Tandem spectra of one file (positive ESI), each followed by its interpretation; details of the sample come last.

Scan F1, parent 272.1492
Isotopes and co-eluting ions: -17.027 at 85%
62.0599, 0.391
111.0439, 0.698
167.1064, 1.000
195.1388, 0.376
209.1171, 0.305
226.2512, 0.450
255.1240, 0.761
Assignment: Ion formula probably C13H22NO5+. tR 130 s. Energy setting: 30.
Peak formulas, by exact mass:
- 111.0439 = C6H7O2+
- 167.1064 = C10H15O2+
- 209.1171 = C12H17O3+

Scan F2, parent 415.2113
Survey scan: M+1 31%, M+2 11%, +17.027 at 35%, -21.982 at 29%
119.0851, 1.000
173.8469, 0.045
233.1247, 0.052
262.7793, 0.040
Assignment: Ion formula probably C24H31O6+. tR 130 s. Energy setting: 30.
Chance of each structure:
- Schizandrin, COc1cc2c(c(OC)c1OC)-c1c(cc(OC)c(OC)c1OC)CC(C)(O)C(C)C2 as [M+H-H2O]+, p=0.26
- Dimethyldibenzylidene sorbitol, Cc1ccc(C2OC3COC(c4ccc(C)c(C)c4)OC3C(C(O)CO)O2)cc1C as [M+H]+, p=0.04
- something else, p=0.70
Peak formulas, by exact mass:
- 119.0851 = C9H11+

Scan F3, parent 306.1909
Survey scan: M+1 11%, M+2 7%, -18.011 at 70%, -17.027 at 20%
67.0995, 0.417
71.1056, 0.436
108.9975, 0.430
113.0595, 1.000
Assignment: Ion formula probably C14H28NO6+. A better scan would help confirm this. Much of the strong signal is not assigned to this ion. tR 130 s. Energy setting: 30.

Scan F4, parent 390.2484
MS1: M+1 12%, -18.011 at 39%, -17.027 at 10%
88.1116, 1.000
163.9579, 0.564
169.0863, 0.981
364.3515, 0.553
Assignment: Ion formula probably C19H36NO7+. A better scan would help confirm this. tR 131 s. Energy setting: 30.
Peak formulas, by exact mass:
- 88.1116 = C5H14N+
- 169.0863 = C9H13O3+

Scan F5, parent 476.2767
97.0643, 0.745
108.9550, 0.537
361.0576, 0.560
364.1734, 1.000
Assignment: The ion is C23H43NO7P+. A better scan would help confirm this. Much of the strong signal is not assigned to this ion. The spectrum may be mixed. tR 131 s. Energy setting: 30.

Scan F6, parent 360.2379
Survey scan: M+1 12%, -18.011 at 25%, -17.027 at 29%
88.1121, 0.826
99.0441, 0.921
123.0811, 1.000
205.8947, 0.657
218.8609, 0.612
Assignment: Ion formula probably C18H34NO6+. A better scan would help confirm this. tR 131 s. Energy setting: 30.
Peak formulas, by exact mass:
- 88.1121 = C5H14N+
- 99.0441 = C5H7O2+
- 123.0811 = C8H11O+

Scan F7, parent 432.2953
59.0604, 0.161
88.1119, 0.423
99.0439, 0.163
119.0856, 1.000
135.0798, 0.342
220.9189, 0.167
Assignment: Ion formula probably C22H42NO7+. A better scan would help confirm this. The spectrum may be mixed. tR 131 s. Energy setting: 30.
Peak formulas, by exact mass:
- 88.1119 = C5H14N+
- 99.0439 = C5H7O2+
- 119.0856 = C9H11+
- 135.0798 = C9H11O+

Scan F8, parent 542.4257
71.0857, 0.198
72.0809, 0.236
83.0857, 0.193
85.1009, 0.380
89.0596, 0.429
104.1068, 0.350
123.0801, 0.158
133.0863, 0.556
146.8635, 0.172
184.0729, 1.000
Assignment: Low-mass fragments fit 123.0801 C8H11O+, 104.1068 C5H14NO+, 89.0596 C4H9O2+, 85.1009 C6H13+, 83.0857 C6H11+, 72.0809 C4H10N+, 71.0857 C5H11+. The spectrum may be mixed. tR 131 s. Energy setting: 30.

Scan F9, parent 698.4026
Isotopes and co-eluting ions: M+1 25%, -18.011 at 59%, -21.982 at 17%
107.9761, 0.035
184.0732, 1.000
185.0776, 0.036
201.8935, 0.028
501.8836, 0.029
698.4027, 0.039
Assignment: Tentative formulas, best first: C41H57NNaO7+ (score 0.22, explains 69%). tR 131 s. Energy setting: 30.

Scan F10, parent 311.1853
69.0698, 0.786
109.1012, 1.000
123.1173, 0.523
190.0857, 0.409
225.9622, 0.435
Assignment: Ion formula probably C17H27O5+. A better scan would help confirm this. The spectrum may be mixed. tR 131 s. Energy setting: 30.
Peak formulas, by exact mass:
- 69.0698 = C5H9+
- 109.1012 = C8H13+
- 123.1173 = C9H15+

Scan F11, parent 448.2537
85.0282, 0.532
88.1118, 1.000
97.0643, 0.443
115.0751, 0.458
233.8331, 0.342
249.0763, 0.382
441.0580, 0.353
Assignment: The ion is C21H38NO9+. A better scan would help confirm this. The spectrum may be mixed. tR 132 s. Energy setting: 30.
Peak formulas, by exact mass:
- 85.0282 = C4H5O2+
- 88.1118 = C5H14N+
- 97.0643 = C6H9O+
- 115.0751 = C6H11O2+

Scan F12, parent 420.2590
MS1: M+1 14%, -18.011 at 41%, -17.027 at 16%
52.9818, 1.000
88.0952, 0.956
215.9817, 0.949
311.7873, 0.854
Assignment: Ion formula probably C20H38NO8+. A better scan would help confirm this. Much of the strong signal is not assigned to this ion. tR 132 s. Energy setting: 30.

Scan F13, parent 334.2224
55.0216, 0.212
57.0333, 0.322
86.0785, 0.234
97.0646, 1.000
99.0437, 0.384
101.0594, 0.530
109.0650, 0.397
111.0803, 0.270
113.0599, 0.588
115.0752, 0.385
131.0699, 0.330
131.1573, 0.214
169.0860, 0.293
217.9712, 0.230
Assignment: Ion C16H32NO6+, likely [M+NH4]+ of C16H28O6; structure open. The spectrum may be mixed. tR 132 s. Energy setting: 30.
Peak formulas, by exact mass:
- 57.0333 = C3H5O+
- 97.0646 = C6H9O+
- 99.0437 = C5H7O2+
- 101.0594 = C5H9O2+
- 109.0650 = C7H9O+
- 111.0803 = C7H11O+
- 113.0599 = C6H9O2+
- 115.0752 = C6H11O2+
- 131.0699 = C6H11O3+
- 169.0860 = C9H13O3+

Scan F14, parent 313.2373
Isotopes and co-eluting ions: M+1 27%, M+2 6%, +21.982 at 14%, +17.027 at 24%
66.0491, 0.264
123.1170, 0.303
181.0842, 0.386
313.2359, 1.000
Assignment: Ion formula probably C18H33O4+. A better scan would help confirm this. tR 132 s. Energy setting: 30.

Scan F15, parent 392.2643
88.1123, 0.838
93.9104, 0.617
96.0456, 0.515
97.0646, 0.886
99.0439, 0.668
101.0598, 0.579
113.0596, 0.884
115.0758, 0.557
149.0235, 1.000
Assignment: Ion formula probably C19H38NO7+. The spectrum may be mixed. tR 132 s. Energy setting: 30.
Peak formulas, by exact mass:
- 88.1123 = C5H14N+
- 97.0646 = C6H9O+
- 99.0439 = C5H7O2+
- 101.0598 = C5H9O2+
- 113.0596 = C6H9O2+
- 115.0758 = C6H11O2+
- 149.0235 = C8H5O3+

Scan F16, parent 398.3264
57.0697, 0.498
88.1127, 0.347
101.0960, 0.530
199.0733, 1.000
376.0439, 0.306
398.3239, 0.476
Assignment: Ion formula probably C23H44NO4+. A better scan would help confirm this. The spectrum may be mixed. tR 132 s. Energy setting: 30.
Peak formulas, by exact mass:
- 57.0697 = C4H9+
- 88.1127 = C5H14N+
- 101.0960 = C6H13O+
- 398.3239 = C23H44NO4+ (precursor)

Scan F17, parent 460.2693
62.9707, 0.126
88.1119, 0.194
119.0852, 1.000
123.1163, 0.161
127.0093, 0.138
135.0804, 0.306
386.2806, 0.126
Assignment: Low-mass fragments fit 135.0804 C9H11O+, 123.1163 C9H15+, 119.0852 C9H11+, 88.1119 C5H14N+. The spectrum may be mixed. tR 133 s. Energy setting: 30.

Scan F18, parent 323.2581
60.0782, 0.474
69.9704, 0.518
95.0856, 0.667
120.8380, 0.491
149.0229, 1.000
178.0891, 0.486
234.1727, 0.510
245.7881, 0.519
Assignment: Ion formula probably C20H35O3+. Much of the strong signal is not assigned to this ion. The spectrum may be mixed. tR 133 s. Energy setting: 30.

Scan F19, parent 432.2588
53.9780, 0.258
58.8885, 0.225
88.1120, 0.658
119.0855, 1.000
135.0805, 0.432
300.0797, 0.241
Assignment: Tentative formulas, best first: C21H38NO8+ (score 0.53, explains 63%). Assuming C21H38NO8+: fragment formulas: 135.0805 C9H11O+, 119.0855 C9H11+. The spectrum may be mixed. tR 133 s. Energy setting: 30.

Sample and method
Source: Caenorhabditis elegans
Mass spectrometer: Thermo Orbitrap ID-X Tribrid
Study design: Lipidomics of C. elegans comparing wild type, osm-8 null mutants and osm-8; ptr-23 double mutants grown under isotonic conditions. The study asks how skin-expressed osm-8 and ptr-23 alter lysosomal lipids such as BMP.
This injection: material: whole worms (day 1 adults); time: day 1 adult; medium: NGM plates with OP50, 51 mM NaCl; genotype: wild type; method: positive mode lipidomics, C18
Dataset: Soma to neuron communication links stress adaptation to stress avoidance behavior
